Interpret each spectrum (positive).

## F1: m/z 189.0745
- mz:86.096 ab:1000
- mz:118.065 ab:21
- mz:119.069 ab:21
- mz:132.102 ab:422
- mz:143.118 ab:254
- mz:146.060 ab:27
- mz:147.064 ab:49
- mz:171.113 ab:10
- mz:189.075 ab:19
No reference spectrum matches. No confident formula. It comes off at 139 s.

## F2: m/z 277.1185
- mz:55.055 ab:19
- mz:60.056 ab:17
- mz:61.011 ab:197
- mz:70.065 ab:755 [C4H8N+]
- mz:71.898 ab:12
- mz:72.081 ab:70 [C4H10N+]
- mz:84.044 ab:320 [C4H6NO+]
- mz:86.096 ab:30
- mz:97.076 ab:14
- mz:98.060 ab:35
- mz:103.055 ab:18
- mz:118.069 ab:858
- mz:119.086 ab:14
- mz:120.081 ab:1000 [C8H10N+]
- mz:127.073 ab:12
- mz:131.129 ab:19
- mz:132.081 ab:42 [C9H10N+]
- mz:139.886 ab:13
- mz:146.060 ab:44 [C9H8NO+]
- mz:146.081 ab:14
- mz:157.108 ab:21
- mz:158.096 ab:15
- mz:172.858 ab:15
- mz:186.091 ab:124 [C12H12NO+ (loss of C2H5NO3)]
- mz:188.071 ab:44 [C11H10NO2+ (loss of C3H7NO2)]
- mz:217.163 ab:13
- mz:231.113 ab:398 [C13H15N2O2+ (loss of CH2O2)]
- mz:231.148 ab:21
- mz:259.108 ab:446 [C14H15N2O3+ (loss of H2O)]
- mz:259.135 ab:22
- mz:265.085 ab:23
- mz:277.118 ab:68 [C14H17N2O4+ (precursor)]
Tentatively 3-(5-benzyl-3,6-dioxopiperazin-2-yl)propanoic acid, O=C(O)CCC1NC(=O)C(Cc2ccccc2)NC1=O or a related isomer (C14H16N2O4, [M+H]+). It comes off at 218 s.
Ranked candidates for C14H16N2O4 [M+H]+: 3-(5-benzyl-3,6-dioxopiperazin-2-yl)propanoic acid, O=C(O)CCC1NC(=O)C(Cc2ccccc2)NC1=O (0.64); none of these (0.36)

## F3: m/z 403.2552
- mz:55.055 ab:28
- mz:56.050 ab:72 [C3H6N+]
- mz:58.065 ab:43 [C3H8N+]
- mz:69.070 ab:50 [C5H9+]
- mz:70.065 ab:133 [C4H8N+]
- mz:72.081 ab:464 [C4H10N+]
- mz:74.060 ab:181 [C3H8NO+]
- mz:83.060 ab:40
- mz:84.044 ab:81 [C4H6NO+]
- mz:84.081 ab:60 [C5H10N+]
- mz:86.096 ab:1000 [C5H12N+]
- mz:88.039 ab:41 [C3H6NO2+]
- mz:101.071 ab:63 [C4H9N2O+]
- mz:118.086 ab:27
- mz:129.102 ab:217 [C6H13N2O+]
- mz:132.102 ab:100 [C6H14NO2+]
- mz:137.023 ab:39
- mz:143.118 ab:202 [C7H15N2O+]
- mz:146.118 ab:53 [C7H16NO2+]
- mz:157.097 ab:71 [C7H13N2O2+]
- mz:159.077 ab:34
- mz:171.113 ab:83 [C8H15N2O2+]
- mz:173.129 ab:67 [C8H17N2O2+]
- mz:187.108 ab:45 [C8H15N2O3+]
- mz:187.144 ab:89 [C9H19N2O2+]
- mz:189.123 ab:37
- mz:201.124 ab:76 [C9H17N2O3+]
- mz:203.139 ab:39
- mz:215.139 ab:114 [C10H19N2O3+]
- mz:233.114 ab:68 [C9H17N2O5+]
- mz:233.150 ab:120 [C10H21N2O4+]
- mz:247.129 ab:109 [C10H19N2O5+]
- mz:272.124 ab:42 [C11H18N3O5+]
- mz:272.160 ab:88 [C12H22N3O4+]
- mz:286.141 ab:31
- mz:385.248 ab:76
Ion C18H35N4O6+, likely [M+H]+ of C18H34N4O6; structure open. This scan alone may not settle the call. It comes off at 229 s.

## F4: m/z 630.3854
- mz:55.054 ab:87 [C4H7+]
- mz:60.044 ab:46 [C2H6NO+]
- mz:69.070 ab:41 [C5H9+]
- mz:70.065 ab:476 [C4H8N+]
- mz:72.081 ab:1000 [C4H10N+]
- mz:74.060 ab:53 [C3H8NO+]
- mz:84.044 ab:71 [C4H6NO+]
- mz:84.081 ab:147 [C5H10N+]
- mz:86.096 ab:555 [C5H12N+]
- mz:87.099 ab:45
- mz:102.055 ab:49 [C4H8NO2+]
- mz:110.071 ab:91 [C5H8N3+]
- mz:120.081 ab:84 [C8H10N+]
- mz:126.128 ab:53 [C8H16N+]
- mz:127.050 ab:79 [C5H7N2O2+]
- mz:129.102 ab:218 [C6H13N2O+]
- mz:157.097 ab:82 [C7H13N2O2+]
- mz:171.112 ab:37
- mz:183.149 ab:59 [C10H19N2O+]
- mz:184.072 ab:95 [C7H10N3O3+]
- mz:199.108 ab:47 [C9H15N2O3+]
- mz:201.123 ab:46 [C9H17N2O3+]
- mz:211.145 ab:43 [C11H19N2O2+]
- mz:215.139 ab:43 [C10H19N2O3+]
- mz:255.145 ab:61 [C11H19N4O3+]
- mz:256.127 ab:40
- mz:271.077 ab:35
- mz:273.156 ab:102 [C11H21N4O4+]
- mz:301.149 ab:71
- mz:354.214 ab:88 [C16H28N5O4+]
- mz:372.224 ab:115 [C16H30N5O5+]
- mz:382.208 ab:62 [C17H28N5O5+]
- mz:400.219 ab:128 [C17H30N5O6+]
- mz:449.490 ab:34
- mz:499.287 ab:75
- mz:630.379 ab:129 [C33H52N5O7+ (precursor)]
Tentative composition C33H52N5O7+. It comes off at 250 s.

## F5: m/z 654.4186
- mz:55.055 ab:55 [C4H7+]
- mz:70.065 ab:183 [C4H8N+]
- mz:72.081 ab:1000 [C4H10N+]
- mz:84.045 ab:36
- mz:84.081 ab:42 [C5H10N+]
- mz:86.096 ab:683 [C5H12N+]
- mz:91.066 ab:49
- mz:115.050 ab:31
- mz:116.070 ab:76 [C5H10NO2+]
- mz:120.081 ab:104 [C8H10N+]
- mz:129.102 ab:55 [C6H13N2O+]
- mz:134.896 ab:31
- mz:136.076 ab:42 [C8H10NO+]
- mz:140.143 ab:49 [C9H18N+]
- mz:155.117 ab:45
- mz:169.097 ab:59 [C8H13N2O2+]
- mz:183.112 ab:62 [C9H15N2O2+]
- mz:185.165 ab:58 [C10H21N2O+]
- mz:186.123 ab:83 [C8H16N3O2+]
- mz:199.181 ab:55 [C11H23N2O+]
- mz:213.160 ab:36
- mz:214.119 ab:347 [C9H16N3O3+]
- mz:215.140 ab:47 [C10H19N2O3+]
- mz:282.182 ab:62
- mz:285.191 ab:36
- mz:299.207 ab:60 [C14H27N4O3+]
- mz:327.203 ab:175 [C15H27N4O4+]
- mz:412.292 ab:89 [C20H38N5O4+]
- mz:426.270 ab:131 [C20H36N5O5+]
- mz:440.285 ab:265
- mz:485.762 ab:39
- mz:511.361 ab:90 [C25H47N6O5+]
- mz:539.356 ab:210 [C26H47N6O6+]
Tentative composition C31H56N7O8+. It comes off at 276 s.

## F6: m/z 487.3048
- mz:55.054 ab:59 [C4H7+]
- mz:57.070 ab:110 [C4H9+]
- mz:67.054 ab:118 [C5H7+]
- mz:69.070 ab:108 [C5H9+]
- mz:79.054 ab:68 [C6H7+]
- mz:81.070 ab:263 [C6H9+]
- mz:83.085 ab:76 [C6H11+]
- mz:93.070 ab:65 [C7H9+]
- mz:95.085 ab:344 [C7H11+]
- mz:96.121 ab:73
- mz:105.070 ab:87 [C8H9+]
- mz:107.085 ab:138 [C8H11+]
- mz:109.101 ab:81 [C8H13+]
- mz:117.920 ab:55
- mz:123.116 ab:69 [C9H15+]
- mz:135.080 ab:64 [C9H11O+]
- mz:154.062 ab:101 [C8H10O3+•]
- mz:158.825 ab:64
- mz:164.068 ab:65
- mz:169.086 ab:67 [C9H13O3+]
- mz:181.086 ab:96 [C10H13O3+]
- mz:186.855 ab:70
- mz:197.081 ab:1000 [C10H13O4+]
- mz:237.113 ab:72 [C13H17O4+]
- mz:263.046 ab:111
- mz:332.729 ab:73
The ion is C29H43O6+. This scan alone may not settle the call. It comes off at 501 s.

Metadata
Organism or sample type: Mus musculus
Instrument: Q Exactive
Material: feces
Extract: 70% methanol
Genotype: heterozygous Baat knockout
Title: BAAT knockout mouse metabolome
Keywords: Mouse, bile acid, BAAT
